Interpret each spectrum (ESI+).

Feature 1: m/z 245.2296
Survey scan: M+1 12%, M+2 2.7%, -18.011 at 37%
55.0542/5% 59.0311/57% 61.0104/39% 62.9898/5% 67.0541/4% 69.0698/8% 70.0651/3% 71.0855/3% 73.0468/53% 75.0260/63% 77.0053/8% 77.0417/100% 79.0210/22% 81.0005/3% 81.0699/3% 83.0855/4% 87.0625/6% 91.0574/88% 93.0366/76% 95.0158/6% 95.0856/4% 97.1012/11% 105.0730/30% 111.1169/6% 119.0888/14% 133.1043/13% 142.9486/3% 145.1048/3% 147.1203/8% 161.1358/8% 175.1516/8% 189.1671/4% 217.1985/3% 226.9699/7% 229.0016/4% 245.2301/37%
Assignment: Unassigned. Observed at 1.4 min. Energy setting: 35.

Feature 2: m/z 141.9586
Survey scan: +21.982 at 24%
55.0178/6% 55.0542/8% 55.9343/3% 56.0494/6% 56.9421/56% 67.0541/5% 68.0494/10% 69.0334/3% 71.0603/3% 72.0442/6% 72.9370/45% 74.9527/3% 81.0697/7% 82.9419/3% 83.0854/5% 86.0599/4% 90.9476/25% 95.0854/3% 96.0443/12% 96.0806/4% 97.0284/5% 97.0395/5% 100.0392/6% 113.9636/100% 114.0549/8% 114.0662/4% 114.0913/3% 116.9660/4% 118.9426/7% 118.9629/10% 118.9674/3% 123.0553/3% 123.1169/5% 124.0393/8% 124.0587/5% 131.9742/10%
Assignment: Likely iron adduct ion: FeC3H4NO2+. Observed at 1.4 min. Energy setting: 35.

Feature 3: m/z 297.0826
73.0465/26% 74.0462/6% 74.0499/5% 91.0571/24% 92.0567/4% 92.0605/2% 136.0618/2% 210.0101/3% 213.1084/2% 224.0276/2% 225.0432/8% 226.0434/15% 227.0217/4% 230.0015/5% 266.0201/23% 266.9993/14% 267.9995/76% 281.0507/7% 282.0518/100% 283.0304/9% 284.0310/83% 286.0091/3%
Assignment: Likely metal adduct ion. Observed at 1.4 min. Energy setting: 35.

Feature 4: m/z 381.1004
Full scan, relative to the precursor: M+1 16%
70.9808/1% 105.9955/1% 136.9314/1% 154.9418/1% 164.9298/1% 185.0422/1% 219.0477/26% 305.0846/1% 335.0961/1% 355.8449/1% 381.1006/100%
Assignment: Likely Lactobionic acid, O=C(O)C(O)C(O)C(OC1OC(CO)C(O)C(O)C1O)C(O)CO or a close isomer (C12H22O12, [M+Na]+). Observed at 1.4 min. Energy setting: 35.
Peaks:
185.0422: C6H10NaO5+
219.0477: C6H12NaO7+
305.0846: C10H18NaO9+ loss of C2H4O3
381.1006: precursor
Structure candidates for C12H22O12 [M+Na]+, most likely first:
Lactobionic acid, O=C(O)C(O)C(O)C(OC1OC(CO)C(O)C(O)C1O)C(O)CO (0.44)
melibionic acid, O=C(O)C(O)C(O)C(O)C(O)COC1OC(CO)C(O)C(O)C1O (0.05)
none of these (0.51)

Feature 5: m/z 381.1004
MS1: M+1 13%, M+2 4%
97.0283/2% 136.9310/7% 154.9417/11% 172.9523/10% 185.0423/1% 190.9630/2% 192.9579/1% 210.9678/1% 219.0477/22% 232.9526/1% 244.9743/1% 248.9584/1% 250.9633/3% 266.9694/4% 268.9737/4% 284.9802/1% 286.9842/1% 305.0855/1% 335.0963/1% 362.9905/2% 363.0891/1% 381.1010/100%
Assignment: Tentatively Lactobionic acid, O=C(O)C(O)C(O)C(OC1OC(CO)C(O)C(O)C1O)C(O)CO or a related isomer (C12H22O12, [M+Na]+). Observed at 1.5 min. Energy setting: 35.

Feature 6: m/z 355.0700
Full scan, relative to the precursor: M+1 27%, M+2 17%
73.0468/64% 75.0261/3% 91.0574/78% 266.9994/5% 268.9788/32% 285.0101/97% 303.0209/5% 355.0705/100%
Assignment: Likely siloxane background ion. Observed at 1.4 min. Energy setting: 35.

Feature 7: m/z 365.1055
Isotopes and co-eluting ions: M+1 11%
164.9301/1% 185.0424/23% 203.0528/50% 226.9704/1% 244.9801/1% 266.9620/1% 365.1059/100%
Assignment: C12H22NaO11+; most likely C12H22O11 as [M+Na]+. No structure assigned. Observed at 1.4 min. Energy setting: 35.
Peaks:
185.0424: C6H10NaO5+
203.0528: C6H12NaO6+
365.1059: precursor

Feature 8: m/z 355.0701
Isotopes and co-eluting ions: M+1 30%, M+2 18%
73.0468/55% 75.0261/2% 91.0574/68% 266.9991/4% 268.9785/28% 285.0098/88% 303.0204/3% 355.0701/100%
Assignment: Likely siloxane background ion. Observed at 1.4 min. Energy setting: 35.

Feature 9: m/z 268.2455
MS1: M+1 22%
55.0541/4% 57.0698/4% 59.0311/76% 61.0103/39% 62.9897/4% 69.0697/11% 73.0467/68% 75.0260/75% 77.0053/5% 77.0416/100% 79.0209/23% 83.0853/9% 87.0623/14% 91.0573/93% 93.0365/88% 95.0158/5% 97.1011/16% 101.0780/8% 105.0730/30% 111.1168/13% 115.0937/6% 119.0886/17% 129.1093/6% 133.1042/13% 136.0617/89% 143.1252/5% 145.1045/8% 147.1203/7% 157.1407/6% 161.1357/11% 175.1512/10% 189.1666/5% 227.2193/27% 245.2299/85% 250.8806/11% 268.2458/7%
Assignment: Unknown. Observed at 1.4 min. Energy setting: 35.

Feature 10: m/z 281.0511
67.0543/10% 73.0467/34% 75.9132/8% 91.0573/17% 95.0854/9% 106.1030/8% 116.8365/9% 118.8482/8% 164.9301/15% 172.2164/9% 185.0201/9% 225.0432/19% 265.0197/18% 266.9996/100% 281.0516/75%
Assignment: Likely siloxane background ion. Observed at 1.4 min. Energy setting: 35.

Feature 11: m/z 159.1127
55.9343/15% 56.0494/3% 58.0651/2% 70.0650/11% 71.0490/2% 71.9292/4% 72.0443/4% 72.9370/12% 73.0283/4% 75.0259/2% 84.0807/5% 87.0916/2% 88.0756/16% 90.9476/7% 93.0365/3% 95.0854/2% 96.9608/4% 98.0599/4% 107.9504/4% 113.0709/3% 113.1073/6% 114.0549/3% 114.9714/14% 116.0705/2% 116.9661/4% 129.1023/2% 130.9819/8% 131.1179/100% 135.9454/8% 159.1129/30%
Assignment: Tentatively 4-(2-hydroxyethyl)piperazine-1-carbaldehyde, O=CN1CCN(CCO)CC1 or a related isomer (C7H14N2O2, [M+H]+). The spectrum may be mixed. Observed at 1.4 min. Energy setting: 35.
Peaks:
70.0650: C4H8N+ loss of C3H7NO2
72.0443: C3H6NO+ loss of C4H9NO
84.0807: C5H10N+ loss of C2H5NO2
88.0756: C4H10NO+ loss of C3H5NO
98.0599: C5H8NO+ loss of C2H7NO
113.1073: C6H13N2+ loss of CH2O2
131.1179: C6H15N2O+ loss of CO
159.1129: precursor
Structure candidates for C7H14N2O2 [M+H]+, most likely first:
4-(2-hydroxyethyl)piperazine-1-carbaldehyde, O=CN1CCN(CCO)CC1 (0.42)
2-(2-hydroxyethyl)piperazine-1-carbaldehyde, O=CN1CCNCC1CCO (0.03)
none of these (0.55)

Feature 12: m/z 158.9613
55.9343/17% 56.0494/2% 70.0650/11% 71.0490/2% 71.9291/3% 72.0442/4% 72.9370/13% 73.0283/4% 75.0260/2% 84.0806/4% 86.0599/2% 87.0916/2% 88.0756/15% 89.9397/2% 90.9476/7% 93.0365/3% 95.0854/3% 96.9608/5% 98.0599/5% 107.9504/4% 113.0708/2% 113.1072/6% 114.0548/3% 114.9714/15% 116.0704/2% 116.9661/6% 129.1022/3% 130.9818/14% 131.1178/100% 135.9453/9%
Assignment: Likely iron adduct ion: FeC3H5NO3+. The spectrum may be mixed. Observed at 1.4 min. Energy setting: 35.

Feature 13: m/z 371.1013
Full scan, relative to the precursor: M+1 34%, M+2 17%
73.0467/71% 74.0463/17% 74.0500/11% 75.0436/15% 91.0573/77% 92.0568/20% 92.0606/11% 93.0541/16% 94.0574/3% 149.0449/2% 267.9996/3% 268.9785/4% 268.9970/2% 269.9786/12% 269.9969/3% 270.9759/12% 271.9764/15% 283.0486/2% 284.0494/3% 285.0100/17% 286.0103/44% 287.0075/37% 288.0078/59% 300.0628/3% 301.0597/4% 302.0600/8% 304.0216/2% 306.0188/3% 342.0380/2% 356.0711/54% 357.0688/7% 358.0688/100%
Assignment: Likely metal adduct ion. Observed at 1.4 min. Energy setting: 35.

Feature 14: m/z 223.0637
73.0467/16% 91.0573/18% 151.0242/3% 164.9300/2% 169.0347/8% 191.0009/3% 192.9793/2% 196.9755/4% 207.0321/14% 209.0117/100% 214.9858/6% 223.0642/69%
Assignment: Likely metal adduct ion. Observed at 1.4 min. Energy setting: 35.

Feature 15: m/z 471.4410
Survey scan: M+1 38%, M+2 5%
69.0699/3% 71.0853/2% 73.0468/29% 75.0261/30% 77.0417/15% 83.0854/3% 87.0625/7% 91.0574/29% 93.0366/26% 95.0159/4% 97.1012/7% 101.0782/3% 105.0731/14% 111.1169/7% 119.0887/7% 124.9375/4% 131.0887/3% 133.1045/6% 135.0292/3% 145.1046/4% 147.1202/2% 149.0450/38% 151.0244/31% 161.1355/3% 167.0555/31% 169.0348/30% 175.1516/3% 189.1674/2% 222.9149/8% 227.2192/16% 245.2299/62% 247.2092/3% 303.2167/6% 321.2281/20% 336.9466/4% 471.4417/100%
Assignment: Fragments with one fitting formula: 111.1169 C8H15+, 97.1012 C7H13+, 69.0699 C5H9+. Observed at 1.4 min. Energy setting: 35.

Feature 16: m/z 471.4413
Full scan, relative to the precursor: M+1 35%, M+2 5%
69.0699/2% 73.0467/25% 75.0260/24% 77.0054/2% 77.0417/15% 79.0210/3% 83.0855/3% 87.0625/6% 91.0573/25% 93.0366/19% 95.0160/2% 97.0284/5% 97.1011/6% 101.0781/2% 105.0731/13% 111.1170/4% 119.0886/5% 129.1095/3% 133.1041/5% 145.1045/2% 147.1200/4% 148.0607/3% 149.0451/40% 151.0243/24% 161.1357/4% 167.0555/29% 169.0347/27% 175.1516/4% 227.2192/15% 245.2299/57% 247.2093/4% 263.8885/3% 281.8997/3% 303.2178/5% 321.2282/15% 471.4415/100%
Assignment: Fragments with one fitting formula: 148.0607 C5H10NO4+, 111.1170 C8H15+, 97.1011 C7H13+, 97.0284 C5H5O2+, 83.0855 C6H11+. Observed at 1.4 min. Energy setting: 35.

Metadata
Source: Homo sapiens
Mass spectrometer: Thermo Orbitrap Fusion Lumos Tribrid
This injection: material: pre-infusion CD19 CAR-T cells; clinical group: leukemia; method: reversed-phase positive mode; outcome: Long term responders; sample source: CAR-T cells
Study: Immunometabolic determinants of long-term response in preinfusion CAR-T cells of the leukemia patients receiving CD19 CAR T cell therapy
